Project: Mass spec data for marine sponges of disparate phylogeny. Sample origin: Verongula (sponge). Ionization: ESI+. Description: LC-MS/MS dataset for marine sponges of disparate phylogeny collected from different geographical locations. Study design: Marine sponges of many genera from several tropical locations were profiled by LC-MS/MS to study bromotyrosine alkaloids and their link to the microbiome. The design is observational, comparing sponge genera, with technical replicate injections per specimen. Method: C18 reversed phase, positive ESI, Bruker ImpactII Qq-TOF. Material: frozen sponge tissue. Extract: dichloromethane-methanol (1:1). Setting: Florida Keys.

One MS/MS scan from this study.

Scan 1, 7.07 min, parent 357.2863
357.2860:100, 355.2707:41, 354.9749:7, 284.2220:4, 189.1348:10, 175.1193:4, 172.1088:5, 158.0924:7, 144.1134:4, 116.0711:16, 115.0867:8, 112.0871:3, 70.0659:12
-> C18H37N4O3+; most likely C18H36N4O3 as [M+H]+. No structure assigned.
Annotated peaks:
- m/z 70.0659 C4H8N+
- m/z 112.0871 C5H10N3+
- m/z 115.0867 C5H11N2O+
- m/z 116.0711 C5H10NO2+
- m/z 144.1134 C6H14N3O+
- m/z 158.0924 C6H12N3O2+ (C12H25NO lost)
- m/z 172.1088 C7H14N3O2+ (C11H23NO lost)
- m/z 175.1193 C6H15N4O2+ (C12H22O lost)
- m/z 189.1348 C7H17N4O2+ (C11H20O lost)
- m/z 284.2220 C16H30NO3+ (C2H7N3 lost)
- m/z 357.2860 precursor
